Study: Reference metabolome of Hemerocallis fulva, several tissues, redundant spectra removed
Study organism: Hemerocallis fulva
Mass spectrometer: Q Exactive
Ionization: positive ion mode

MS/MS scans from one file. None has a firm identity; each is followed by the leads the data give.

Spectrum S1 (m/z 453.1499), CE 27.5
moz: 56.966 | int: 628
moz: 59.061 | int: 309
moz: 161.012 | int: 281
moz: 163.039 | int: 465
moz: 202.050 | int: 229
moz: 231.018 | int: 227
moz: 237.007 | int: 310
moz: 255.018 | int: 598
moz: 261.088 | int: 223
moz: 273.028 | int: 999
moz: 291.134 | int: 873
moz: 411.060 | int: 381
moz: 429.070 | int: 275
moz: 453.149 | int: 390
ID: No annotation.

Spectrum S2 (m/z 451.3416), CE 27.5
moz: 55.019 | int: 66 | assignment: C3H3O+
moz: 57.071 | int: 133 | assignment: C4H9+
moz: 71.086 | int: 121 | assignment: C5H11+
moz: 85.102 | int: 65 | assignment: C6H13+
moz: 125.024 | int: 999 | assignment: C6H5O3+
moz: 139.039 | int: 105 | assignment: C7H7O3+
moz: 149.023 | int: 87 | assignment: C8H5O3+
moz: 167.034 | int: 164 | assignment: C8H7O4+
moz: 185.045 | int: 592 | assignment: C8H9O5+
moz: 241.107 | int: 67 | assignment: C12H17O5+
moz: 269.138 | int: 55 | assignment: C14H21O5+ loss of C13H26
moz: 297.169 | int: 61 | assignment: C16H25O5+ loss of C11H22
moz: 311.186 | int: 76 | assignment: C17H27O5+ loss of C10H20
moz: 451.341 | int: 206 | assignment: C27H47O5+ (precursor)
ID: Tentative composition C27H47O5+. Confidence 0.56.

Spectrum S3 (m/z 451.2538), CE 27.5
moz: 69.034 | int: 407 | assignment: C4H5O+
moz: 69.071 | int: 345 | assignment: C5H9+
moz: 81.071 | int: 448 | assignment: C6H9+
moz: 85.029 | int: 336 | assignment: C4H5O2+
moz: 93.070 | int: 353 | assignment: C7H9+
moz: 95.086 | int: 550 | assignment: C7H11+
moz: 97.065 | int: 956 | assignment: C6H9O+
moz: 105.070 | int: 461 | assignment: C8H9+
moz: 109.102 | int: 349 | assignment: C8H13+
moz: 119.086 | int: 468 | assignment: C9H11+
moz: 133.101 | int: 344 | assignment: C10H13+
moz: 159.117 | int: 387 | assignment: C12H15+
moz: 173.023 | int: 335
moz: 259.097 | int: 999
ID: C21H39O10+; most likely C21H38O10 as [M+H]+. No structure assigned. Confidence 0.74.

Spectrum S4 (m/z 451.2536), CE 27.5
moz: 55.055 | int: 174 | assignment: C4H7+
moz: 67.055 | int: 350 | assignment: C5H7+
moz: 79.055 | int: 193 | assignment: C6H7+
moz: 81.071 | int: 490 | assignment: C6H9+
moz: 93.070 | int: 189 | assignment: C7H9+
moz: 95.086 | int: 519 | assignment: C7H11+
moz: 97.065 | int: 503 | assignment: C6H9O+
moz: 105.070 | int: 185 | assignment: C8H9+
moz: 119.086 | int: 262 | assignment: C9H11+
moz: 161.133 | int: 298 | assignment: C12H17+
moz: 163.039 | int: 350 | assignment: C9H7O3+
moz: 179.143 | int: 269 | assignment: C12H19O+
moz: 259.096 | int: 641
moz: 271.191 | int: 999 | assignment: C15H27O4+ loss of C6H12O6
ID: C21H39O10+; most likely C21H38O10 as [M+H]+. No structure assigned. Confidence 0.78.

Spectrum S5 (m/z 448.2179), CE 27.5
moz: 70.066 | int: 270
moz: 85.029 | int: 126 | assignment: C4H5O2+
moz: 93.071 | int: 187 | assignment: C7H9+
moz: 105.070 | int: 200 | assignment: C8H9+
moz: 107.086 | int: 157 | assignment: C8H11+
moz: 119.086 | int: 155 | assignment: C9H11+
moz: 137.060 | int: 147 | assignment: C8H9O2+
moz: 145.101 | int: 201 | assignment: C11H13+
moz: 163.112 | int: 214 | assignment: C11H15O+
moz: 173.096 | int: 135 | assignment: C12H13O+
moz: 187.112 | int: 127 | assignment: C13H15O+
moz: 233.118 | int: 258 | assignment: C14H17O3+
moz: 251.128 | int: 273 | assignment: C14H19O4+ loss of C6H15NO6
moz: 287.055 | int: 999
ID: Tentative composition C20H34NO10+. Confidence 0.82.

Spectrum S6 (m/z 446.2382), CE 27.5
moz: 69.034 | int: 304 | assignment: C4H5O+
moz: 70.066 | int: 292 | assignment: C4H8N+
moz: 84.081 | int: 204 | assignment: C5H10N+
moz: 85.029 | int: 422 | assignment: C4H5O2+
moz: 86.097 | int: 999 | assignment: C5H12N+
moz: 97.029 | int: 197 | assignment: C5H5O2+
moz: 123.081 | int: 206 | assignment: C8H11O+
moz: 143.118 | int: 383
moz: 152.016 | int: 856
moz: 167.107 | int: 233 | assignment: C10H15O2+
moz: 248.164 | int: 223 | assignment: C15H22NO2+ loss of C6H14O7
moz: 266.175 | int: 536 | assignment: C15H24NO3+ loss of C6H12O6
moz: 284.185 | int: 450 | assignment: C15H26NO4+ loss of C6H10O5
moz: 446.240 | int: 393 | assignment: C21H36NO9+ (precursor)
ID: Tentative composition C21H36NO9+. Confidence 0.54.

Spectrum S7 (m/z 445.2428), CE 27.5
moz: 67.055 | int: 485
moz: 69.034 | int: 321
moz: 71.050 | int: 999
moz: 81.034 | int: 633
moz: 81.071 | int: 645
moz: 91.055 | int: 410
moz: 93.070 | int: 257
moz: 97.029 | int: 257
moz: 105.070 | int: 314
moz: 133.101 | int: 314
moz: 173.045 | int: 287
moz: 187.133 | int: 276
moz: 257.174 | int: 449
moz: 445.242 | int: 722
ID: Fragments with one fitting formula: 173.045 C7H9O5+, 133.101 C10H13+, 105.070 C8H9+, 93.070 C7H9+, 91.055 C7H7+. Commonly read as 91.055 (benzyl or tropylium), though other structures fit.

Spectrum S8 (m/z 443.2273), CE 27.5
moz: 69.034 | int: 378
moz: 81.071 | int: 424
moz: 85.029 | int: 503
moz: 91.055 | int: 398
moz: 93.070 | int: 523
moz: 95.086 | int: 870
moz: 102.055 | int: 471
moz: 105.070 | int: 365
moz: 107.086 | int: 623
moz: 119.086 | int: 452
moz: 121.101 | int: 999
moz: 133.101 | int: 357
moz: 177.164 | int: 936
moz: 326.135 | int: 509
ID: Fragments with one fitting formula: 133.101 C10H13+, 121.101 C9H13+, 119.086 C9H11+, 107.086 C8H11+, 105.070 C8H9+, 102.055 C4H8NO2+, 95.086 C7H11+, 93.070 C7H9+.

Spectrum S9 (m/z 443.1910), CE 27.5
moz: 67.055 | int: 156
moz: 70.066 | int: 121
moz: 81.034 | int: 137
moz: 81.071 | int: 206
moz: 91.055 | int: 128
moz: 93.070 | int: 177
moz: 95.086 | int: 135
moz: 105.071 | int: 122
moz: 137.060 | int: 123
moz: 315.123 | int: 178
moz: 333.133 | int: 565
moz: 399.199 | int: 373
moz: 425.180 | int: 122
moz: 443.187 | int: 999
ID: Neutral losses: H2O to 425.180. Fragments with one fitting formula: 137.060 C8H9O2+, 95.086 C7H11+, 93.070 C7H9+.

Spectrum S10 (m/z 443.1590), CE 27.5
moz: 54.035 | int: 30
moz: 55.042 | int: 36
moz: 69.034 | int: 21
moz: 81.045 | int: 218 | assignment: C4H5N2+
moz: 82.053 | int: 94
moz: 85.029 | int: 38
moz: 122.071 | int: 954 | assignment: C6H8N3+
moz: 123.079 | int: 999 | assignment: C6H9N3+•
moz: 160.043 | int: 28
moz: 163.039 | int: 58 | assignment: C9H7O3+
moz: 165.077 | int: 40 | assignment: C7H9N4O+
moz: 172.042 | int: 21
moz: 281.106 | int: 599 | assignment: C12H17N4O2S+ loss of C6H10O5
moz: 443.159 | int: 848 | assignment: C18H27N4O7S+ (precursor)
ID: Tentative composition C18H27N4O7S+. Confidence 0.67.
Possible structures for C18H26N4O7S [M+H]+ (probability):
  Cc1ncc(Cn2c(C)c(CCOC3OC(CO)C(O)C(O)C3O)sc2=O)c(N)n1 (in silico), p=0.17
  something else, p=0.83

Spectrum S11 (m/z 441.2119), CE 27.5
moz: 69.034 | int: 179 | assignment: C4H5O+
moz: 81.034 | int: 121 | assignment: C5H5O+
moz: 85.029 | int: 81 | assignment: C4H5O2+
moz: 95.086 | int: 80 | assignment: C7H11+
moz: 107.086 | int: 79 | assignment: C8H11+
moz: 109.029 | int: 109 | assignment: C6H5O2+
moz: 109.102 | int: 102 | assignment: C8H13+
moz: 127.039 | int: 115 | assignment: C6H7O3+
moz: 135.117 | int: 81 | assignment: C10H15+
moz: 137.096 | int: 999 | assignment: C9H13O+
moz: 175.148 | int: 112 | assignment: C13H19+
moz: 193.159 | int: 871 | assignment: C13H21O+
moz: 231.050 | int: 89 | assignment: C9H11O7+
moz: 441.211 | int: 101 | assignment: C22H33O9+ (precursor)
ID: C22H33O9+; most likely C22H32O9 as [M+H]+. No structure assigned. Confidence 0.77.

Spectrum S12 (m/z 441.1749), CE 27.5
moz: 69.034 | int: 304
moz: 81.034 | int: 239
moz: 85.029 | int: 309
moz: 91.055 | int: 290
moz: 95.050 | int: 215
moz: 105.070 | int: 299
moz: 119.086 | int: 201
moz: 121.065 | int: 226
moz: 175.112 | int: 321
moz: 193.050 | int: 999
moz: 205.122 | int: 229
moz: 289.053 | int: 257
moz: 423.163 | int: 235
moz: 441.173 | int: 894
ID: Fragments with one fitting formula: 121.065 C8H9O+, 119.086 C9H11+, 105.070 C8H9+, 95.050 C6H7O+, 91.055 C7H7+. Commonly read as 91.055 (benzyl or tropylium), though other structures fit.

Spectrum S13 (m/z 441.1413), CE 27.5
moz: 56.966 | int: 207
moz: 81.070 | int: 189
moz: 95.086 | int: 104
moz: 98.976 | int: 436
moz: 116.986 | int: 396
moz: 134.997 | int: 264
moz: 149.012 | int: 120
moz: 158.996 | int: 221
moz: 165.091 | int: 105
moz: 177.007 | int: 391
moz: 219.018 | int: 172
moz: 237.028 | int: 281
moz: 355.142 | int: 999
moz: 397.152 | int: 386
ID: Likely calcium adduct ion: CaC17H27N3O8+. Confidence 0.62.

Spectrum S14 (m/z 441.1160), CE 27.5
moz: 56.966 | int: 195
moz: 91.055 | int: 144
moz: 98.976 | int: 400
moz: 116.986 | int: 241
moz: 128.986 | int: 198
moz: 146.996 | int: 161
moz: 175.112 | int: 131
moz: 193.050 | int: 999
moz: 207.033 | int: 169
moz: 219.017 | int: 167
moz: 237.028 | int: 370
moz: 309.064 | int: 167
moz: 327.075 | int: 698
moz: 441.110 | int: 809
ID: Fragments with one fitting formula: 91.055 C7H7+.

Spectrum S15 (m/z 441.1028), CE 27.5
moz: 193.049 | int: 999 | assignment: C10H9O4+
moz: 194.053 | int: 27
ID: Tentative composition C19H21O12+. Confidence 0.54.

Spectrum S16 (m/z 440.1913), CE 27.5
moz: 69.034 | int: 519 | assignment: C4H5O+
moz: 79.055 | int: 304 | assignment: C6H7+
moz: 81.034 | int: 396 | assignment: C5H5O+
moz: 85.029 | int: 999 | assignment: C4H5O2+
moz: 87.008 | int: 333 | assignment: C3H3O3+
moz: 91.055 | int: 890 | assignment: C7H7+
moz: 97.029 | int: 324 | assignment: C5H5O2+
moz: 105.070 | int: 313 | assignment: C8H9+
moz: 109.029 | int: 317 | assignment: C6H5O2+
moz: 115.054 | int: 306 | assignment: C9H7+
moz: 117.070 | int: 519 | assignment: C9H9+
moz: 127.039 | int: 616 | assignment: C6H7O3+
moz: 129.070 | int: 522 | assignment: C10H9+
moz: 131.086 | int: 461 | assignment: C10H11+
ID: Tentative composition C21H30NO9+. Confidence 0.78.

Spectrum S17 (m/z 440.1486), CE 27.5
moz: 76.022 | int: 142 | assignment: C2H6NS+
moz: 180.102 | int: 391 | assignment: C10H14NO2+
moz: 193.050 | int: 219 | assignment: C10H9O4+
moz: 213.102 | int: 153 | assignment: C13H13N2O+
moz: 241.097 | int: 431 | assignment: C14H13N2O2+ loss of C5H13NO5S
moz: 243.113 | int: 260 | assignment: C14H15N2O2+ loss of C5H11NO5S
moz: 258.124 | int: 139 | assignment: C14H16N3O2+ loss of C5H10O5S
moz: 259.107 | int: 353 | assignment: C14H15N2O3+ loss of C5H11NO4S
moz: 285.123 | int: 176 | assignment: C16H17N2O3+ loss of C3H9NO4S
moz: 301.118 | int: 355 | assignment: C16H17N2O4+ loss of C3H9NO3S
moz: 317.137 | int: 281 | assignment: C16H19N3O4+•
moz: 327.076 | int: 130
moz: 404.128 | int: 262 | assignment: C19H22N3O5S+ loss of 2 H2O
moz: 422.138 | int: 999 | assignment: C19H24N3O6S+ loss of H2O
ID: C19H26N3O7S+; most likely C19H25N3O7S as [M+H]+. No structure assigned. Confidence 0.78.

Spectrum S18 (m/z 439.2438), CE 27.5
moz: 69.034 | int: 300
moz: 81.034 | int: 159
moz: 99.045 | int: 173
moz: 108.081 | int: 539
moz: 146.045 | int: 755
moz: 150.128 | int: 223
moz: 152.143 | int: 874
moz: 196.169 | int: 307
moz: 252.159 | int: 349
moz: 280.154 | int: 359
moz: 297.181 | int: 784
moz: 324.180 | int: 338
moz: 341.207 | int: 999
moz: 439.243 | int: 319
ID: Tentative formulas, best first: C22H35N2O7+ 0.63. Assuming C22H35N2O7+: assigned ions: 341.207 C17H29N2O5+, 324.180 C17H26NO5+, 297.181 C15H25N2O4+, 280.154 C15H22NO4+, 252.159 C14H22NO3+, 196.169 C12H22NO+, 152.143 C10H18N+, 150.128 C10H16N+, 146.045 C5H8NO4+, 108.081 C7H10N+, 99.045 C5H7O2+, 81.034 C5H5O+, 69.034 C4H5O+.

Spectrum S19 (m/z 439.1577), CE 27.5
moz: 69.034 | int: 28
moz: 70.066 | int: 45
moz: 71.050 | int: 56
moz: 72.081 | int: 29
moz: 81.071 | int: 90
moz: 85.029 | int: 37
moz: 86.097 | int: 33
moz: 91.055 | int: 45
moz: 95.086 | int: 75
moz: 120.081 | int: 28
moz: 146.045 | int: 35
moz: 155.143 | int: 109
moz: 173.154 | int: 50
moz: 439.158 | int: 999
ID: Fragments with one fitting formula: 173.154 C10H21O2+, 155.143 C10H19O+, 146.045 C5H8NO4+, 120.081 C8H10N+, 91.055 C7H7+, 86.097 C5H12N+. Commonly read as 120.081 (phenylalanine immonium), 91.055 (benzyl or tropylium), 86.097 (leucine or isoleucine immonium), though other structures fit.

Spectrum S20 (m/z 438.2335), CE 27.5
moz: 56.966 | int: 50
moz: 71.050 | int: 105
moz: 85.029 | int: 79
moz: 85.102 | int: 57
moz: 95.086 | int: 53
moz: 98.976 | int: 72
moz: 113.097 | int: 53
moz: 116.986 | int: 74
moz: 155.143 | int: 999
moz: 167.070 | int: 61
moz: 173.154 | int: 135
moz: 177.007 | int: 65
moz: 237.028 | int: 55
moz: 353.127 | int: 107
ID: Fragments with one fitting formula: 173.154 C10H21O2+, 155.143 C10H19O+, 85.102 C6H13+.

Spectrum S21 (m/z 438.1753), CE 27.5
moz: 70.066 | int: 236
moz: 84.081 | int: 587
moz: 85.089 | int: 257
moz: 133.101 | int: 217 | assignment: C10H13+
moz: 135.044 | int: 172 | assignment: C8H7O2+
moz: 145.028 | int: 124 | assignment: C9H5O2+
moz: 163.039 | int: 749 | assignment: C9H7O3+
moz: 191.034 | int: 409 | assignment: C10H7O4+
moz: 205.049 | int: 185 | assignment: C11H9O4+
moz: 229.086 | int: 165 | assignment: C14H13O3+
moz: 246.112 | int: 999 | assignment: C14H16NO3+ loss of C7H12O6
moz: 247.096 | int: 281 | assignment: C14H15O4+ loss of C7H13NO5
moz: 375.143 | int: 128 | assignment: C20H23O7+ loss of CH5NO2
moz: 421.149 | int: 450 | assignment: C21H25O9+ loss of NH3
ID: Tentative composition C21H28NO9+. Confidence 0.79.

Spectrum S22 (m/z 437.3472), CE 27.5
moz: 55.055 | int: 26
moz: 57.071 | int: 384 | assignment: C4H9+
moz: 71.086 | int: 257 | assignment: C5H11+
moz: 73.066 | int: 61 | assignment: C4H9O+
moz: 85.102 | int: 229 | assignment: C6H13+
moz: 89.060 | int: 999 | assignment: C4H9O2+
moz: 97.102 | int: 41 | assignment: C7H13+
moz: 99.117 | int: 36
moz: 107.071 | int: 63 | assignment: C4H11O3+
moz: 130.087 | int: 30
moz: 133.086 | int: 398 | assignment: C6H13O3+
moz: 155.179 | int: 27
moz: 177.112 | int: 102 | assignment: C8H17O4+
moz: 283.175 | int: 39
ID: [M+H]+ of C23H48O7; a weak lead is CCCCCCCCCCCOCCOCCOCCOCCOCCOCCO or something close to it. Likely class: Organooxygen compounds. Confidence 0.60.
Possible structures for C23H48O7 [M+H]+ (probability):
  CCCCCCCCCCCOCCOCCOCCOCCOCCOCCO, p=0.60
  something else, p=0.40

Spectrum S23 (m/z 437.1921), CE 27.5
moz: 91.055 | int: 45 | assignment: C7H7+
moz: 95.050 | int: 28
moz: 122.060 | int: 33
moz: 124.076 | int: 122 | assignment: C7H10NO+
moz: 136.076 | int: 999 | assignment: C8H10NO+
moz: 152.071 | int: 214 | assignment: C8H10NO2+
moz: 164.071 | int: 773 | assignment: C9H10NO2+
moz: 167.070 | int: 35
moz: 181.050 | int: 45 | assignment: C9H9O4+
moz: 209.081 | int: 29
moz: 266.102 | int: 75 | assignment: C13H16NO5+ loss of C8H13NO3
moz: 278.102 | int: 287 | assignment: C14H16NO5+ loss of C7H13NO3
moz: 287.139 | int: 57 | assignment: C16H19N2O3+ loss of C5H10O5
moz: 401.170 | int: 84
ID: C21H29N2O8+; most likely C21H28N2O8 as [M+H]+. No structure assigned. Confidence 0.82.

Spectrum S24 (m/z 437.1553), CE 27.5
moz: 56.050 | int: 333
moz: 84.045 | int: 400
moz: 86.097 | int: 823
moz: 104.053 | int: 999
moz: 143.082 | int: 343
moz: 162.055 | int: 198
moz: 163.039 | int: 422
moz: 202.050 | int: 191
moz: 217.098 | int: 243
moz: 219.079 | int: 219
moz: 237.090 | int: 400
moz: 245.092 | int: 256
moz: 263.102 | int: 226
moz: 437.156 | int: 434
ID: Fragments with one fitting formula: 143.082 C6H11N2O2+.

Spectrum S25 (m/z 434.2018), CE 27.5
moz: 57.034 | int: 92 | assignment: C3H5O+
moz: 71.050 | int: 741 | assignment: C4H7O+
moz: 75.045 | int: 46 | assignment: C3H7O2+
moz: 83.050 | int: 94 | assignment: C5H7O+
moz: 85.029 | int: 999 | assignment: C4H5O2+
moz: 91.055 | int: 251 | assignment: C7H7+
moz: 97.029 | int: 75 | assignment: C5H5O2+
moz: 111.044 | int: 51 | assignment: C6H7O2+
moz: 127.039 | int: 53 | assignment: C6H7O3+
moz: 129.055 | int: 457 | assignment: C6H9O3+
moz: 145.050 | int: 36
moz: 147.065 | int: 281 | assignment: C6H11O4+
moz: 164.092 | int: 63 | assignment: C6H14NO4+
moz: 260.092 | int: 63
ID: [M+NH4]+ of C19H28O10; a weak lead is CC1OC(OC2C(OCc3ccccc3)OC(CO)C(O)C2O)C(O)C(O)C1O or something close to it. Likely class: Organooxygen compounds. Confidence 0.52.
Possible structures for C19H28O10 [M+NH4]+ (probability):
  hydrangeifolin I, CC1OC(OCC2OC(OCc3ccccc3)C(O)C(O)C2O)C(O)C(O)C1O, p=0.15
  CC1OC(OC2C(OCc3ccccc3)OC(CO)C(O)C2O)C(O)C(O)C1O, p=0.12
  something else, p=0.73

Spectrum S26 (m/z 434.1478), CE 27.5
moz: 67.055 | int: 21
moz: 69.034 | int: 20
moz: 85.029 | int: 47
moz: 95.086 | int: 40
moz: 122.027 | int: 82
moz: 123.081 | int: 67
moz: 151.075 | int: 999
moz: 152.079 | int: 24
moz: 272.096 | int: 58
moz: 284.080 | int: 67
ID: Tentative formulas, best first: C18H28NO9S+ 0.83. The first would be C18H24O9S as [M+NH4]+. Assuming C18H28NO9S+: fragments: 284.080 C9H18NO7S+, 272.096 C12H18NO4S+, 151.075 C9H11O2+, 123.081 C8H11O+, 95.086 C7H11+, 85.029 C4H5O2+.

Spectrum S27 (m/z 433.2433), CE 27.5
moz: 61.029 | int: 667 | assignment: C2H5O2+
moz: 67.055 | int: 405 | assignment: C5H7+
moz: 69.034 | int: 325 | assignment: C4H5O+
moz: 73.029 | int: 335 | assignment: C3H5O2+
moz: 79.055 | int: 272 | assignment: C6H7+
moz: 81.071 | int: 808 | assignment: C6H9+
moz: 85.029 | int: 680 | assignment: C4H5O2+
moz: 91.040 | int: 399 | assignment: C3H7O3+
moz: 95.086 | int: 864 | assignment: C7H11+
moz: 97.029 | int: 566 | assignment: C5H5O2+
moz: 119.086 | int: 307 | assignment: C9H11+
moz: 161.133 | int: 588 | assignment: C12H17+
moz: 179.143 | int: 466 | assignment: C12H19O+
moz: 271.190 | int: 999 | assignment: C15H27O4+ loss of C6H10O5
ID: Tentative composition C21H37O9+. Confidence 0.63.

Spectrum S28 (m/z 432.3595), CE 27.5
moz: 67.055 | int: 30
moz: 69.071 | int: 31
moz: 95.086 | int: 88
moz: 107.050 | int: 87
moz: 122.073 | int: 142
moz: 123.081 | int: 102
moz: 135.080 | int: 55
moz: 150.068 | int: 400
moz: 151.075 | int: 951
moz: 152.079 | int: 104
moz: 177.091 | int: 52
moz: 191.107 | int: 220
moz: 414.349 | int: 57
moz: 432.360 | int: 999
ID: Tentative formulas, best first: C26H46N3O2+ 0.50. The first would be C26H45N3O2 as [M+H]+. Assuming C26H46N3O2+: main product ions: 414.349 C26H44N3O+, 191.107 C12H15O2+, 177.091 C11H13O2+, 151.075 C9H11O2+, 135.080 C9H11O+, 123.081 C8H11O+, 107.050 C7H7O+, 95.086 C7H11+.

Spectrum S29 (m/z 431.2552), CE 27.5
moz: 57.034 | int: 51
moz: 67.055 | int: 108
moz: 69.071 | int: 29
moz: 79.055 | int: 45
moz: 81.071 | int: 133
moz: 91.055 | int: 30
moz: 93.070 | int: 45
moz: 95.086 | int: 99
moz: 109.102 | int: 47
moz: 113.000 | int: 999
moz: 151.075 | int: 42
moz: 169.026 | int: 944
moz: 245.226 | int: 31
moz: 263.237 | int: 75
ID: Tentative formulas, best first: C22H40O6P+ 0.62. The first would be C22H39O6P as [M+H]+. Assuming C22H40O6P+: assigned ions: 263.237 C18H31O+, 169.026 C4H10O5P+, 151.075 C9H11O2+, 113.000 CH6O4P+, 109.102 C8H13+, 95.086 C7H11+, 93.070 C7H9+, 81.071 C6H9+, 79.055 C6H7+, 67.055 C5H7+, 57.034 C3H5O+.
